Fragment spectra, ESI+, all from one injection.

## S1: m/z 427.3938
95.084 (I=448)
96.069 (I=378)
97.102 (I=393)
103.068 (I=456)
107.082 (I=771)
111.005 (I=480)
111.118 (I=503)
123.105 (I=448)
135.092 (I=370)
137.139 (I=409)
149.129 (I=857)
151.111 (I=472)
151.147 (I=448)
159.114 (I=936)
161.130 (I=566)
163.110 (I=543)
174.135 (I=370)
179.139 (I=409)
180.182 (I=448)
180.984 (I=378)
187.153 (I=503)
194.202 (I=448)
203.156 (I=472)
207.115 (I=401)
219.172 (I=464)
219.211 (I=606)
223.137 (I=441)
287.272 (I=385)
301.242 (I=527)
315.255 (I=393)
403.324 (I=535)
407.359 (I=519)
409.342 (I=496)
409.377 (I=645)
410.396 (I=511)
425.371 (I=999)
Tentative composition C30H51O+. A better scan would help confirm this. Much of the strong signal is not assigned to this ion. Elutes at 9.2 min.

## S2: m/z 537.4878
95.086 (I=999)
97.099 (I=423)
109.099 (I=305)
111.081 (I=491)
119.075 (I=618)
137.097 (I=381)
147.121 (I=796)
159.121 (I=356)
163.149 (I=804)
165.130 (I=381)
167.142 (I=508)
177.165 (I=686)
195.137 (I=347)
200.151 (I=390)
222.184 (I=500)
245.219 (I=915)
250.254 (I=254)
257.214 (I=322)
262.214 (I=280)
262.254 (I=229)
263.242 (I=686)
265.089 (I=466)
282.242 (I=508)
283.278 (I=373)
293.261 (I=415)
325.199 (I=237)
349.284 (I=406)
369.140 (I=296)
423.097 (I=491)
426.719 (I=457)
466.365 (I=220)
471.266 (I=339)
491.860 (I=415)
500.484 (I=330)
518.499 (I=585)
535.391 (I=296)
Tentative composition C34H65O4+. This ion alone may not settle the call. Elutes at 9.4 min.

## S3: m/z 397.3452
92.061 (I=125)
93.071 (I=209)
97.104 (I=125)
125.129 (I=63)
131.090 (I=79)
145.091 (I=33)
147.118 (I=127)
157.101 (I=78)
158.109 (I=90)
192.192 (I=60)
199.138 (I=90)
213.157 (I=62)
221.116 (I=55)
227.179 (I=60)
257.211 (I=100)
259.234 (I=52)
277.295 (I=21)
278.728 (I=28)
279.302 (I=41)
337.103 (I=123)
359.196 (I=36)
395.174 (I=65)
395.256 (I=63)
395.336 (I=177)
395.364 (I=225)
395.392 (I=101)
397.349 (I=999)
Tentative composition C28H45O+. A better scan would help confirm this. Elutes at 9.4 min.

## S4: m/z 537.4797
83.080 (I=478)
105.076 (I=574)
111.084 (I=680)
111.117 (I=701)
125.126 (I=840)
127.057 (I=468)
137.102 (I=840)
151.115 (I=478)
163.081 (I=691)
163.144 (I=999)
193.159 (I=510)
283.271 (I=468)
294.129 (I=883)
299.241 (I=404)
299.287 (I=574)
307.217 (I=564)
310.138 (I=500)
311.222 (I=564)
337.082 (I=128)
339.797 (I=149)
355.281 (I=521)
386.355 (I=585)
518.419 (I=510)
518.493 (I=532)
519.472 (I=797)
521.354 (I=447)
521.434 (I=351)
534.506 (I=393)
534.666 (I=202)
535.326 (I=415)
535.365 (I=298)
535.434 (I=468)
Neutral losses: H2O to 519.472. Fragments with one fitting formula: 111.117 C8H15+. Formula: undetermined. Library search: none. Elutes at 9.5 min.

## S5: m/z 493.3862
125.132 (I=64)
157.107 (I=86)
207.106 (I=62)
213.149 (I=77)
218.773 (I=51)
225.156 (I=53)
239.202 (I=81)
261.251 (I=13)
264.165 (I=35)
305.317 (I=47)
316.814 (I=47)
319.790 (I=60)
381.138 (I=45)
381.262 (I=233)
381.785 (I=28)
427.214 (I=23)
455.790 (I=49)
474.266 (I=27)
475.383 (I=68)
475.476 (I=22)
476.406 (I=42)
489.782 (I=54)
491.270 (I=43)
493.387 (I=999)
Tentative composition C28H54NaO5+. A better scan would help confirm this. Elutes at 9.5 min.

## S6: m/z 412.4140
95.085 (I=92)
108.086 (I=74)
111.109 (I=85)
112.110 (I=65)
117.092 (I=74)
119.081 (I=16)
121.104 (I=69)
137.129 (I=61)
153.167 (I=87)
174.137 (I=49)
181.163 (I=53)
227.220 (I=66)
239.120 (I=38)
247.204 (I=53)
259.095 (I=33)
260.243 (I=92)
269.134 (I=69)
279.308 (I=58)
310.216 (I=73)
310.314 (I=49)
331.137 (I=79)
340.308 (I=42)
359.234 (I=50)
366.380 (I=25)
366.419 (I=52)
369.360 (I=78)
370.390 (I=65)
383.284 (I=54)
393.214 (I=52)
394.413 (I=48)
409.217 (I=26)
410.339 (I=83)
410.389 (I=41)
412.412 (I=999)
Tentative composition C26H54NO2+. A better scan would help confirm this. Elutes at 9.5 min.

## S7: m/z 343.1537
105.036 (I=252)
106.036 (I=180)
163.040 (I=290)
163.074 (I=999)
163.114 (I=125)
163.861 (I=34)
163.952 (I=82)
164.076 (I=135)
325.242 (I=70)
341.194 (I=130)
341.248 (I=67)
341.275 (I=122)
[M+H]+ of C20H22O5, probably Di(propylene glycol) dibenzoate, CC(COCC(C)OC(=O)c1ccccc1)OC(=O)c1ccccc1. A better scan would help confirm this. (p = 0.77). Elutes at 9.7 min.
Peak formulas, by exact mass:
163.074: C10H11O2+ (*CC(C)OC(=O)c1ccccc1)
163.040: C9H7O3+
Structure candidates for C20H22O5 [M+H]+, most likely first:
Di(propylene glycol) dibenzoate, CC(COCC(C)OC(=O)c1ccccc1)OC(=O)c1ccccc1 0.77
other 0.23

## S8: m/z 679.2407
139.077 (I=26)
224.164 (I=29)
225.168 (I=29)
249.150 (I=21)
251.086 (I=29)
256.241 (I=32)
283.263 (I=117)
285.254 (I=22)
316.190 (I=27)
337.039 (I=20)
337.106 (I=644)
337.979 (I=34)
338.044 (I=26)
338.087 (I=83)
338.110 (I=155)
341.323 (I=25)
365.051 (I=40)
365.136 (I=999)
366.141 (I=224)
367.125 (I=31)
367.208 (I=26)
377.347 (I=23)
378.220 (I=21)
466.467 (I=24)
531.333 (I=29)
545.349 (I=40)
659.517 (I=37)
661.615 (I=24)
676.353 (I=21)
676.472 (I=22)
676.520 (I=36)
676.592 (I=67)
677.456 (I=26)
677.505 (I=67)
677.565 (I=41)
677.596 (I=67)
Candidate ion formulas, none certain: C29H43O18+ 0.31. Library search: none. Elutes at 9.8 min.

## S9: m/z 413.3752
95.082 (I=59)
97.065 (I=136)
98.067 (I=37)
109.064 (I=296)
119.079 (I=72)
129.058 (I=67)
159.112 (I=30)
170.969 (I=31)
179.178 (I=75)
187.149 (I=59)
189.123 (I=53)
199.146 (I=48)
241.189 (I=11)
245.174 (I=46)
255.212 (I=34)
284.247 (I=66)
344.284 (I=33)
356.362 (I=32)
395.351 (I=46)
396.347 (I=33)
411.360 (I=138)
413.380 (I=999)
Tentative composition C29H49O+. A better scan would help confirm this. Elutes at 9.8 min.

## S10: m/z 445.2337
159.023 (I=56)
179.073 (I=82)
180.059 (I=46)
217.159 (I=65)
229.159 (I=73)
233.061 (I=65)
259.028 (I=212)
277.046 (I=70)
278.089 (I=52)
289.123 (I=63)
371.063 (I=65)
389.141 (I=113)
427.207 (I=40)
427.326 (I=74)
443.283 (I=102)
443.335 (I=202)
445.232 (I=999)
Tentative composition C20H39NaO7P+. A better scan would help confirm this. Elutes at 9.9 min.

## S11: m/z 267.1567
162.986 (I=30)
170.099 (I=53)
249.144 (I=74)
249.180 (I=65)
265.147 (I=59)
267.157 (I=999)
Composition C13H24NaO4+; not identified further. A better scan would help confirm this. Elutes at 9.9 min.

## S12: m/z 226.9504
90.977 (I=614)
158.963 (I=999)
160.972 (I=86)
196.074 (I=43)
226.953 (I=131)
Probably not a sample metabolite as such: salt cluster ion, C3HO4F3Na3+. A better scan would help confirm this. (p = 0.95). Elutes at 9.9 min.

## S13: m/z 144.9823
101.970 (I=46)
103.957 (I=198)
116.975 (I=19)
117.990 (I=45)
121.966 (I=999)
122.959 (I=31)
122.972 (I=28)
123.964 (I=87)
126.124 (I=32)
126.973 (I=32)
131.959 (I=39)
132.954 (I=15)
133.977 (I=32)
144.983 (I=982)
Reads as inorganic or metal-containing ion. (p = 0.80). Elutes at 10.0 min.

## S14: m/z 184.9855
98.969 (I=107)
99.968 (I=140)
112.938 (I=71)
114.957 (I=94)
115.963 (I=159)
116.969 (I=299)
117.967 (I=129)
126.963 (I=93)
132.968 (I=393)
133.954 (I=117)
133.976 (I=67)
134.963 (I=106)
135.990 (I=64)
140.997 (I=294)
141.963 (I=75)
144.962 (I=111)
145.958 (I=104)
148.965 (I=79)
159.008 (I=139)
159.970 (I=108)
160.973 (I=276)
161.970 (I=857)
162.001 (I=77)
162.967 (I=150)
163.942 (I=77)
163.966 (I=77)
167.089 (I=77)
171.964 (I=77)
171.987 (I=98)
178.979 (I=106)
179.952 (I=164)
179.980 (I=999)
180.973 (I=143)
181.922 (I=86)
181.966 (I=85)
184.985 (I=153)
Reads as inorganic or metal-containing ion. A better scan would help confirm this. (p = 0.78). Elutes at 10.0 min.

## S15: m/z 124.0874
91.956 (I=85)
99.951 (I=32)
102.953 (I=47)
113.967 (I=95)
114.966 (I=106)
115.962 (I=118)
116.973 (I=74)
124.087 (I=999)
Tentative composition C6H10N3+. A better scan would help confirm this. Elutes at 10.0 min.

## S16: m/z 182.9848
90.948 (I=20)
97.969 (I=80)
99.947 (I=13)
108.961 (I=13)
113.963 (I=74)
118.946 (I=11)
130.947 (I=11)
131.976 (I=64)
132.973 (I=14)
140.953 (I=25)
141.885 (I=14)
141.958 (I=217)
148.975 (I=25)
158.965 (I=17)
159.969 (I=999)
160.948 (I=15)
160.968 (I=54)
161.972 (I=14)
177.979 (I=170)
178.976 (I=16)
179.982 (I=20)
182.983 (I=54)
Reads as inorganic or metal-containing ion. (p = 0.80). Elutes at 10.0 min.

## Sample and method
Sample origin: Homo sapiens
Instrument: maXis
Study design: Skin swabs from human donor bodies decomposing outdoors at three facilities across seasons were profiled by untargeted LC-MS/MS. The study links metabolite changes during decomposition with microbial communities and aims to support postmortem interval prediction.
Run details: method: reverse phase C18, positive ESI, maXis II; clinical group: deceased; treatment: decomposition of donor body outdoors; extract: 80% methanol; material: skin swab
Data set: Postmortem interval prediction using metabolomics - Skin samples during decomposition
